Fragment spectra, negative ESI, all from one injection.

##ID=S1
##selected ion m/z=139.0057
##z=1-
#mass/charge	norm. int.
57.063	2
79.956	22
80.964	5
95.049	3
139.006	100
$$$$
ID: Reads as inorganic or metal-containing ion. tR 0.4 min. Energy setting: 35.

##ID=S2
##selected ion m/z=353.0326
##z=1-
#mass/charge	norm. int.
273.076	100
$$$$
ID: Likely formula C15H14O8S ([M-H]-, ion C15H13O8S-). A better scan would help confirm this. tR 3.7 min. Energy setting: 35.
Peak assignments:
273.076 C15H13O5- loss of SO3
Structure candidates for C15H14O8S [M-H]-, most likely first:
CC(C(=O)c1c(O)cc(O)cc1O)c1ccc(OS(=O)(=O)O)cc1: 9%
Dihydronaringenin-O-sulphate, O=C(CCc1ccc(OS(=O)(=O)O)cc1)c1c(O)cc(O)cc1O: 3%
something else: 88%

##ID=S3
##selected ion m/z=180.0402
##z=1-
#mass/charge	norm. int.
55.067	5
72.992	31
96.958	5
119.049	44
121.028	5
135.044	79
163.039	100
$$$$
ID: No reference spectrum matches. Formula candidates: C7H6N3O3- (74% of fragment height). The spectrum may be mixed. tR 3.8 min. Energy setting: 35.

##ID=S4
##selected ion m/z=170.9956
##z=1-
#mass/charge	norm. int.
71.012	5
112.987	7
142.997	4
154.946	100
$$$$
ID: Reads as inorganic or metal-containing ion. tR 5.9 min. Energy setting: 35.

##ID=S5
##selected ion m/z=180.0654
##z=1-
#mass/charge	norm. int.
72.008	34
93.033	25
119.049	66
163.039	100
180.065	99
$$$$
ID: Best ion formula, uncertain: C9H10NO3-. This spectrum alone may not be enough to confirm it. tR 6.0 min. Energy setting: 35.

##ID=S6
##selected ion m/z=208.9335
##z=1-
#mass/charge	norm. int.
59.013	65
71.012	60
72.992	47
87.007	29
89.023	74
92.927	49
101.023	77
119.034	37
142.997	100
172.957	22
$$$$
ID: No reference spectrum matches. No confident formula. Mass differences fit HCl to 172.957. tR 6.6 min. Energy setting: 35.

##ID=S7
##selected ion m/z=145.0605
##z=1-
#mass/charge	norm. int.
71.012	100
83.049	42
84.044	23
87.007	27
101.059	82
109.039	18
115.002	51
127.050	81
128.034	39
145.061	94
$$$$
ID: The ion is C5H9N2O3-. A better scan would help confirm this. The spectrum may be mixed. tR 7.8 min. Energy setting: 35.

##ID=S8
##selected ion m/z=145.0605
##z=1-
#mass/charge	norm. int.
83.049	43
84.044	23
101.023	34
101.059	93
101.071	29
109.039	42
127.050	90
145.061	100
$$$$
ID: Best ion formula, uncertain: C5H9N2O3-. This spectrum alone may not be enough to confirm it. tR 9.1 min. Energy setting: 35.

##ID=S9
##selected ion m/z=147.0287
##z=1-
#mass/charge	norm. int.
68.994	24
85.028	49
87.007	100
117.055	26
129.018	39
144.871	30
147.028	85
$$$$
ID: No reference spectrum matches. No confident formula. Mass differences fit H2O to 129.018, C2H4O2 to 87.007. tR 10.5 min. Energy setting: 35.

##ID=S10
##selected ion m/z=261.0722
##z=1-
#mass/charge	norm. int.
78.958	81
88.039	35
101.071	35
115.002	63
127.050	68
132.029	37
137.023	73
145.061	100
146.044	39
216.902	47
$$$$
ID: The ion is C9H13N2O7-. tR 10.7 min. Energy setting: 35.

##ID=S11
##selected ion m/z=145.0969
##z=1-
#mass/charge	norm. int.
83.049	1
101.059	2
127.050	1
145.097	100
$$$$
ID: The ion is C6H13N2O2-. A better scan would help confirm this. tR 11.7 min. Energy setting: 35.

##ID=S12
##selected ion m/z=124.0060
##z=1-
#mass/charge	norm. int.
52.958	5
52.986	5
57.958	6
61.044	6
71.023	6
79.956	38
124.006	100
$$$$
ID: Reads as inorganic or metal-containing ion. The spectrum may be mixed. tR 12.3 min. Energy setting: 35.

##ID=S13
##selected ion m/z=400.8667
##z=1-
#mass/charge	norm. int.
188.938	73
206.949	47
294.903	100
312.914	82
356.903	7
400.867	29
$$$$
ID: Reads as inorganic or metal-containing ion. tR 15.2 min. Energy setting: 35.

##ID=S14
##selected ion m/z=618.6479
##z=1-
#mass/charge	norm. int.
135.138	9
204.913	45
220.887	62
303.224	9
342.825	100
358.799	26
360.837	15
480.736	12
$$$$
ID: Reads as inorganic or metal-containing ion. tR 16.2 min. Energy setting: 35.

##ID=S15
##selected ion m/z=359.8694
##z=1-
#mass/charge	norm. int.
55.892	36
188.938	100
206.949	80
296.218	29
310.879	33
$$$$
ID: Reads as inorganic or metal-containing ion. tR 16.7 min. Energy setting: 35.

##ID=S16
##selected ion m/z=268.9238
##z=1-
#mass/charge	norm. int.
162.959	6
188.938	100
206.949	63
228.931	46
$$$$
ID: Reads as inorganic or metal-containing ion. tR 18.0 min. Energy setting: 35.

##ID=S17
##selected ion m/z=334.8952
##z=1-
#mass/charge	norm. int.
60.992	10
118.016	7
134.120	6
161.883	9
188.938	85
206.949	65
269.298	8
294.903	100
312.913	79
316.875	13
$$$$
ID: Reads as inorganic or metal-containing ion. tR 19.0 min. Energy setting: 35.

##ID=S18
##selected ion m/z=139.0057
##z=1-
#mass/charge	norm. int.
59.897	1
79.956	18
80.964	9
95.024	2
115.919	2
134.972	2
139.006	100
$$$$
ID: Reads as inorganic or metal-containing ion. tR 19.6 min. Energy setting: 35.

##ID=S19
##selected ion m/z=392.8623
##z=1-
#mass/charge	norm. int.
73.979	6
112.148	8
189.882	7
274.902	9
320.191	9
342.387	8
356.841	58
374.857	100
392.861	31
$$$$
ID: Reads as inorganic or metal-containing ion. tR 22.1 min. Energy setting: 35.

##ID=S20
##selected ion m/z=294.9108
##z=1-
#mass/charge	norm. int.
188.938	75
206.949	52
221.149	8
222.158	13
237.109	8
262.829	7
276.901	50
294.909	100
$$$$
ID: Reads as inorganic or metal-containing ion. tR 22.6 min. Energy setting: 35.

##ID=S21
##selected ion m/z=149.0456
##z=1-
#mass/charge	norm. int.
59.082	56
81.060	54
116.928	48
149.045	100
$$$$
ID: Best ion formula, uncertain: C5H9O5-. The spectrum may be mixed. tR 22.6 min. Energy setting: 35.

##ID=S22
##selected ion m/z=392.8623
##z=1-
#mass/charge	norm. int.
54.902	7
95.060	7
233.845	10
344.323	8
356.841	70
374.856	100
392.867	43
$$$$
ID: Reads as inorganic or metal-containing ion. tR 22.7 min. Energy setting: 35.

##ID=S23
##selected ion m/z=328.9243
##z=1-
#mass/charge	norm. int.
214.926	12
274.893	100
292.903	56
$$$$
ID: Reads as inorganic or metal-containing ion. tR 22.9 min. Energy setting: 35.

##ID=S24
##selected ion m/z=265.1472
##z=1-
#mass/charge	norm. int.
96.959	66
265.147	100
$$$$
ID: Likely formula C12H26O4S ([M-H]-, ion C12H25O4S-). tR 23.1 min. Energy setting: 35.

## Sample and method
Organism or sample type: Mus musculus
Acquired on: Thermo Q Exactive Orbitrap
Method: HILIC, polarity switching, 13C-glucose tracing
Material: placenta
Genotype: wild type
Sample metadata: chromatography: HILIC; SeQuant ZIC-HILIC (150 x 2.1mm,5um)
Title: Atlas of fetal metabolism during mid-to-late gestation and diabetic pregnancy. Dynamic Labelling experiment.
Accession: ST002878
